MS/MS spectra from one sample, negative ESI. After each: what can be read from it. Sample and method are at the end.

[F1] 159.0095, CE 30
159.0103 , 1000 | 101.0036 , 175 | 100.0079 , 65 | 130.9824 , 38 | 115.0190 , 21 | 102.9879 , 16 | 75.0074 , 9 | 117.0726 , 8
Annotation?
Neutral losses: CO2 to 115.0190. RT = 29.5 min

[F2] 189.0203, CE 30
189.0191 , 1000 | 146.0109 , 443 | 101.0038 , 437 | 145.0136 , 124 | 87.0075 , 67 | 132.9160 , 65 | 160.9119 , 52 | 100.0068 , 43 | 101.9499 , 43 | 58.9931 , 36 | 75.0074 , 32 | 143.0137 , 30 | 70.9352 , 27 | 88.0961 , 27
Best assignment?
No annotation. RT = 24.4 min

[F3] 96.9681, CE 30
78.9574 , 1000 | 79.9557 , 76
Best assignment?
Reads as inorganic or metal-containing ion. RT = 28.6 min

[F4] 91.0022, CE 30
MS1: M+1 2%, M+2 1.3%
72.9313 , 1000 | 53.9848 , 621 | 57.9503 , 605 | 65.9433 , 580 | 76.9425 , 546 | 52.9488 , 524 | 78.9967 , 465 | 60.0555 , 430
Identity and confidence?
Reads as inorganic or metal-containing ion. RT = 27.9 min

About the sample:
Organism: Homo sapiens
MS platform: Agilent 6545 QTOF
Material: breast cancer cells
Extract: 80% methanol
Strain: MDA-MB-231
Genotype: control (empty vector)
Sample: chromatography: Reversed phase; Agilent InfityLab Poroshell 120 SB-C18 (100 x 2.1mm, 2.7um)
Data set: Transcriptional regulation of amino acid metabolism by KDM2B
